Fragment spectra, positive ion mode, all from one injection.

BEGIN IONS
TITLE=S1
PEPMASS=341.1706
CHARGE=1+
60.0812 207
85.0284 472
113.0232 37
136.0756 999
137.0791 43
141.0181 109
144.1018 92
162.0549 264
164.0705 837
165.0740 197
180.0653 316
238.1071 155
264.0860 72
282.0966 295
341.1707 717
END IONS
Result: Mass differences fit C3H9N to 282.0966. Best ion formula, uncertain: C16H25N2O6+. Eluted at 2.3 min.

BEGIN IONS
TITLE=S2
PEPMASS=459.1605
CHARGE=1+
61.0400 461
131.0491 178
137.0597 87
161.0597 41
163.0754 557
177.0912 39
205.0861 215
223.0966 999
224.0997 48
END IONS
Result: Best ion formula, uncertain: C19H27N2O11+. This ion alone may not settle the call. Eluted at 2.3 min.

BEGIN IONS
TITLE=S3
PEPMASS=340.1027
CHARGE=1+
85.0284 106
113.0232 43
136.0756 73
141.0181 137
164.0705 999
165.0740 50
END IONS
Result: Mass differences fit C6H8O6 to 164.0705. C15H18NO8+; most likely C15H17NO8 as [M+H]+. No structure assigned. Likely class: Organooxygen compounds. Eluted at 2.4 min.
Chance of each structure for C15H17NO8 [M+H]+: C=CC(=O)Nc1ccc(OC2OC(C(=O)O)C(O)C(O)C2O)cc1 (0.05) | 6-Hydroxy-5-methoxyindole glucuronide, COc1cc2cc[nH]c2cc1OC1OC(C(=O)O)C(O)C(O)C1O (0.05) | 5-Hydroxy-6-methoxyindole glucuronide, COc1cc2[nH]ccc2cc1OC1OC(C(=O)O)C(O)C(O)C1O (0.04) | none of these (0.86)

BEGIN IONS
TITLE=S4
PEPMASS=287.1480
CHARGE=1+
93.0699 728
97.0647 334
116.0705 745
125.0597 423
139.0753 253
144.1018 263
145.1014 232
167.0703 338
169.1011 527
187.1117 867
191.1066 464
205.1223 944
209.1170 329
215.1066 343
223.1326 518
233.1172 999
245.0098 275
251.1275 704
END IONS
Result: Mass differences fit 2 H2O to 251.1275, 3 H2O to 233.1172, CH2O2 + H2O to 223.1326. By mass alone: 169.1011 C13H13+, 125.0597 C7H9O2+, 116.0705 C5H10NO2+, 97.0647 C6H9O+, 93.0699 C7H9+. Eluted at 2.4 min.

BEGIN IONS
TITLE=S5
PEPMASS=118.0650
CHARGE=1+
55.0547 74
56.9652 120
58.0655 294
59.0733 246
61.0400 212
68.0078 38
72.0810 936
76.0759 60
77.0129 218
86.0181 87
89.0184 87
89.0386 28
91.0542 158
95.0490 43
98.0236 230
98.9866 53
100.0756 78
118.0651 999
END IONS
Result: Mass differences fit HCN to 91.0542. Best ion formula, uncertain: C8H8N+. Eluted at 2.4 min.

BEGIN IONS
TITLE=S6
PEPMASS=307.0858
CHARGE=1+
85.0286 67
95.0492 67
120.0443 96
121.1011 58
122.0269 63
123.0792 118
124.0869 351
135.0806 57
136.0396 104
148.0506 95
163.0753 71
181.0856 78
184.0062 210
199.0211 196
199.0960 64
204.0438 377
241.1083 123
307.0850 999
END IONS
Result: C13H15N4O3S+; most likely C13H14N4O3S as [M+H]+. No structure assigned. Likely class: Benzene and substituted derivatives. A better scan would help confirm this. Eluted at 2.4 min.
Chance of each structure for C13H14N4O3S [M+H]+: Cc1cc(C)nc(NS(=O)(=O)c2ccc(NC=O)cc2)n1 (0.32) | formylsulfamethin, Cc1cc(NS(=O)(=O)c2ccc(NC=O)cc2)nc(C)n1 (0.18) | C=Nc1ccc(S(=O)(=O)Nc2nc(C)cc(C)n2)cc1O (in silico) (0.03) | none of these (0.47)

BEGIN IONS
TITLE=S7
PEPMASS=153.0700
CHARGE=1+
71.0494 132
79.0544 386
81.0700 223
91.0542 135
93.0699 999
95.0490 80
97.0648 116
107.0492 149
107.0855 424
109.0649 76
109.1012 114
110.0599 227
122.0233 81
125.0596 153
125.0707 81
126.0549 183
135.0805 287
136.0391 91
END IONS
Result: Unknown. Eluted at 2.4 min.

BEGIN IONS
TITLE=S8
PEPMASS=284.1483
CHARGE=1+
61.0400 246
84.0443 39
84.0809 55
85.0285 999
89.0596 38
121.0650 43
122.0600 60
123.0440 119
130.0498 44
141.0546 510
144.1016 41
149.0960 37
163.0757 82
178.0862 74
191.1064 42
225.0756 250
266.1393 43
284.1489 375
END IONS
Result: Mass differences fit C3H9N to 225.0756. Best ion formula, uncertain: C14H22NO5+. This spectrum alone may not be enough to confirm it. Eluted at 2.4 min.

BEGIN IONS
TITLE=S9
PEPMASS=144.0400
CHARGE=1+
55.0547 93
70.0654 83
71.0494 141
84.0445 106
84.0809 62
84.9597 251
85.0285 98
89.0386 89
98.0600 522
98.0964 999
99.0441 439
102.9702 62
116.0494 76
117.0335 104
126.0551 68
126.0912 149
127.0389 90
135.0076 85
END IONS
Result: By mass alone: 127.0389 C6H7O3+, 99.0441 C5H7O2+, 89.0386 C7H5+, 85.0285 C4H5O2+, 71.0494 C4H7O+. Eluted at 2.4 min.

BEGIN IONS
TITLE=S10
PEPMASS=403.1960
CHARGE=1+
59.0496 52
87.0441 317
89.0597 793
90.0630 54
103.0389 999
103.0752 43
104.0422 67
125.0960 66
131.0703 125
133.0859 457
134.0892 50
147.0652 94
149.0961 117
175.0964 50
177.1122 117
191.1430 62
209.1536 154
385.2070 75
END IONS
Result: Fragment formulas: 133.0859 C6H13O3+, 103.0389 C4H7O3+, 89.0597 C4H9O2+. Best ion formula, uncertain: C19H31O9+. Eluted at 2.4 min.
Chance of each structure for C19H30O9 [M+H]+: 2,4-bis[2-[2-(2-hydroxyethoxy)ethoxy]ethoxy]benzaldehyde, O=Cc1ccc(OCCOCCOCCO)cc1OCCOCCOCCO (0.10) | none of these (0.90)

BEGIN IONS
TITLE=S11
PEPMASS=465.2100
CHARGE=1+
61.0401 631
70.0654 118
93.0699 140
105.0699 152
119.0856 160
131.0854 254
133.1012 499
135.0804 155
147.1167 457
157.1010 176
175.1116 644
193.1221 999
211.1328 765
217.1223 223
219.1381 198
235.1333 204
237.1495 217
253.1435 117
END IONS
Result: By mass alone: 157.1010 C12H13+, 147.1167 C11H15+, 133.1012 C10H13+, 131.0854 C10H11+, 119.0856 C9H11+. Eluted at 2.4 min.

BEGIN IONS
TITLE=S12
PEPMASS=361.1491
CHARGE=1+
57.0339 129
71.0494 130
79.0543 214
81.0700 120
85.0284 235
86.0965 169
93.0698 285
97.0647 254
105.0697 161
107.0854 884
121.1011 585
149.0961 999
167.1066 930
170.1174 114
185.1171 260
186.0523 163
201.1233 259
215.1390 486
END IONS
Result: Mass differences fit C6H8O6 to 185.1171. By mass alone: 149.0961 C10H13O+, 121.1011 C9H13+, 107.0854 C8H11+, 97.0647 C6H9O+, 93.0698 C7H9+. Eluted at 2.4 min.

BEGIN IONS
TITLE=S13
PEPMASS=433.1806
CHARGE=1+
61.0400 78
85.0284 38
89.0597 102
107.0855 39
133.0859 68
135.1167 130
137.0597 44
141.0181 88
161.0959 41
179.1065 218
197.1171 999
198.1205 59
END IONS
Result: By mass alone: 135.1167 C10H15+, 133.0859 C6H13O3+, 89.0597 C4H9O2+. Tentative formulas, best first: C18H29N2O10+ 0.49. Eluted at 2.4 min.

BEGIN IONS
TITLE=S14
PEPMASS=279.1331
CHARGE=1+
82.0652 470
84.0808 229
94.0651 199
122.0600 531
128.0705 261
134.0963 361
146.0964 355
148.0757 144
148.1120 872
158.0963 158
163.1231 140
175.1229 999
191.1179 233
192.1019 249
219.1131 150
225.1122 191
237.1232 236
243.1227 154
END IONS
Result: Mass differences fit C2H2O to 237.1232, C2H4O2 to 219.1131. Fragment formulas: 175.1229 C11H15N2+, 148.1120 C10H14N+. Best ion formula, uncertain: C14H19N2O4+. Eluted at 2.4 min.

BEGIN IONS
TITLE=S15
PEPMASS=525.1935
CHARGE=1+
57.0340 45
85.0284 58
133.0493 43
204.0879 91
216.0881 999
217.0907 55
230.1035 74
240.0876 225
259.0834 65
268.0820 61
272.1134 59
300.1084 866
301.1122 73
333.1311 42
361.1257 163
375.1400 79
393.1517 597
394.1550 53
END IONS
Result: Mass differences fit C5H8O4 to 393.1517. [M+H]+ of C21H28N6O10; best candidate, uncertain: COC(=O)NC(C(=O)OC)C(O)Cc1c(C)nc2n(C)c3c(ncn3C3OC(CO)C(O)C3O)c(=O)n12. Likely class: Purine nucleosides. Eluted at 2.4 min.
Chance of each structure for C21H28N6O10 [M+H]+: COC(=O)NC(C(=O)OC)C(O)Cc1c(C)nc2n(C)c3c(ncn3C3OC(CO)C(O)C3O)c(=O)n12 (0.59) | none of these (0.41)

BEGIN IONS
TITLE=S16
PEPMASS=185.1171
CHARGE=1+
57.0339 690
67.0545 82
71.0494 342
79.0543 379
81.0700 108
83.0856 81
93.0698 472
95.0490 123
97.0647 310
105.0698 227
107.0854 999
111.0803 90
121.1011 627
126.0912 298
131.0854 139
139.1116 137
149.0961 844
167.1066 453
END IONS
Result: Mass differences fit H2O to 167.1066, 2 H2O to 149.0961, 3 H2O to 131.0854, CH2O2 + H2O to 121.1011. Peaks explained: 149.0961 C10H13O+, 121.1011 C9H13+, 107.0854 C8H11+, 57.0339 C3H5O+. C10H17O3+; most likely C10H16O3 as [M+H]+. No structure assigned. Eluted at 2.5 min.

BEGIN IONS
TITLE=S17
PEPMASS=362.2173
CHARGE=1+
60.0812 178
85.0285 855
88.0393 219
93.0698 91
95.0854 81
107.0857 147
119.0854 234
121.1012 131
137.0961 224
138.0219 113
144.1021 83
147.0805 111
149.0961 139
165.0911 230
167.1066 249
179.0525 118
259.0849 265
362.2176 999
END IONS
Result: Main product ions: 167.1066 C10H15O2+, 165.0911 C10H13O2+, 137.0961 C9H13O+, 119.0854 C9H11+, 88.0393 C3H6NO2+, 85.0285 C4H5O2+. Tentatively the lipid CAR 10:1;O3 (C17H31NO7, [M+H]+). Eluted at 2.5 min.

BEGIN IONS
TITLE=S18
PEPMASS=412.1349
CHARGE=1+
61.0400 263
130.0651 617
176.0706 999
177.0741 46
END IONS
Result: By mass alone: 130.0651 C9H8N+. Tentative formulas, best first: C17H22N3O9+ 0.86. The first would be C17H21N3O9 as [M+H]+. Eluted at 2.5 min.

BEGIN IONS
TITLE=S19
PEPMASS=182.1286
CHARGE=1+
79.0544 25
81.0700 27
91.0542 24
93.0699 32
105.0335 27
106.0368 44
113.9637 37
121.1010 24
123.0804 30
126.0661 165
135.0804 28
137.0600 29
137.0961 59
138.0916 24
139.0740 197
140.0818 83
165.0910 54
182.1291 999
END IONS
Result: Mass differences fit C3H6 to 140.0818, C4H8 to 126.0661. C9H16N3O+; most likely C9H15N3O as [M+H]+. No structure assigned. Eluted at 2.5 min.

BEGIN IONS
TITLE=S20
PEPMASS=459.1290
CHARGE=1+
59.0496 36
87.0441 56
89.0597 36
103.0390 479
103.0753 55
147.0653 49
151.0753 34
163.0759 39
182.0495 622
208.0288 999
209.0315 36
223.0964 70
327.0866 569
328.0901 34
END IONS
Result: Mass differences fit C5H8O4 to 327.0866. Likely CSc1nc(NC(=O)NC(C(=O)O)C(C)O)c2ncn(C3OC(CO)C(O)C3O)c2n1 (C16H22N6O8S, [M+H]+). Likely class: Purine nucleosides. Eluted at 2.5 min.
Chance of each structure for C16H22N6O8S [M+H]+: CSc1nc(NC(=O)NC(C(=O)O)C(C)O)c2ncn(C3OC(CO)C(O)C3O)c2n1 (0.71) | none of these (0.29)

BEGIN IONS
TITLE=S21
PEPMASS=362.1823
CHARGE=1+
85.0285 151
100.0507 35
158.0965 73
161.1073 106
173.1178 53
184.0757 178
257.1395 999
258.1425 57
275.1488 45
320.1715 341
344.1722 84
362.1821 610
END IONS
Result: Mass differences fit C2H2O to 320.1715. By mass alone: 173.1178 C9H17O3+, 161.1073 C10H13N2+, 158.0965 C11H12N+, 85.0285 C4H5O2+. Tentative formulas, best first: C17H24N5O4+ 0.45. Eluted at 2.5 min.

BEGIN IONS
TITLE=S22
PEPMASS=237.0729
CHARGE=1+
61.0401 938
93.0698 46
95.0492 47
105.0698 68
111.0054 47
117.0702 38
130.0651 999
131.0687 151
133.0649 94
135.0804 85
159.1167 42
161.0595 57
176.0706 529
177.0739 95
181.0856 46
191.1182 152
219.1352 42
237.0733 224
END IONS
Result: Best ion formula, uncertain: C10H14NaO5+. Some main peaks are unassigned, so the spectrum may be mixed. Eluted at 2.5 min.

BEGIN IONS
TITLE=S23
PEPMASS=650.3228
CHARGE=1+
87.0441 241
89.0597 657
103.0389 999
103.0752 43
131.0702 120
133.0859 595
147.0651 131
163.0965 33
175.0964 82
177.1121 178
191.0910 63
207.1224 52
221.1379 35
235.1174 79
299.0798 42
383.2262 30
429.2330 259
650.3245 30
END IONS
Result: Best ion formula, uncertain: C26H52NO17+. Eluted at 2.5 min.

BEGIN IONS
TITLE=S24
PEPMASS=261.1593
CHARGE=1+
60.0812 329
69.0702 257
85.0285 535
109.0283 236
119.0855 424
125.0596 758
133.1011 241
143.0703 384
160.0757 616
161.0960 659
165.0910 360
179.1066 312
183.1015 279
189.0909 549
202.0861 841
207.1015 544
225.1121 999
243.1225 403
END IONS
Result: Mass differences fit C3H9N to 202.0861. Fragment formulas: 202.0861 C12H12NO2+, 161.0960 C11H13O+, 160.0757 C10H10NO+, 125.0596 C7H9O2+. Composition C15H21N2O2+; not identified further. Eluted at 2.5 min.

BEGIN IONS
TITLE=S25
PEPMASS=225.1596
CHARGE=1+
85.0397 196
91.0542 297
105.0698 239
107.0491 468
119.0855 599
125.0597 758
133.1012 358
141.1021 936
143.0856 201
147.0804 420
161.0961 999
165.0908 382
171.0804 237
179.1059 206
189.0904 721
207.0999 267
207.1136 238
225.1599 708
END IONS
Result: C12H21N2O2+; most likely C12H20N2O2 as [M+H]+. No structure assigned. A better scan would help confirm this. Eluted at 2.6 min.

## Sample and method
Organism or sample type: Homo sapiens
Instrument: Q Exactive
Preparation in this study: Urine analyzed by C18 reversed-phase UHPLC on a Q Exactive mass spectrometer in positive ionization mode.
Material: urine
Method: C18 RP-UHPLC positive mode, Q Exactive
Clinical group: healthy
Data set: SEED Grants - - Urine
Accession: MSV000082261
